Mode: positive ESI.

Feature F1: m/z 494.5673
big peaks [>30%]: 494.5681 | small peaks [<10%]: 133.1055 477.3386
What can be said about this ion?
Ion formula C34H72N+; adduct and structure open. This scan alone may not settle the call. RT = 8.7 min

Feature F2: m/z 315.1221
big peaks [>30%]: 105.0332 [C7H5O+ benzoyl] 149.0601 [C9H9O2+ (piece *CCOC(=O)c1ccccc1)] | mid-size peaks [10-30%]: 150.0639 | small peaks [<10%]: 106.0368 151.0655
Identity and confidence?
Likely Diethylene glycol dibenzoate, O=C(OCCOCCOC(=O)c1ccccc1)c1ccccc1 (C18H18O5, [M+H]+). This scan alone may not settle the call. RT = 8.7 min.
Structure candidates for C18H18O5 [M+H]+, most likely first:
  Diethylene glycol dibenzoate, O=C(OCCOCCOC(=O)c1ccccc1)c1ccccc1 80%
  other 20%

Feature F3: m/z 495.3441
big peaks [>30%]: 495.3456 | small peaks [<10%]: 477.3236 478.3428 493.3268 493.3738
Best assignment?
Best ion formula, uncertain: C30H48NaO4+. This scan alone may not settle the call. RT = 8.8 min

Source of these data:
Source: Homo sapiens
Acquired on: maXis
Preparation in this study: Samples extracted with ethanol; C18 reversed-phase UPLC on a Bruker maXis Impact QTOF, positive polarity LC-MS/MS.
Method: C18 RP-UPLC maXis Impact positive mode
Clinical group: healthy late preterm infant
Material: oral cavity swab
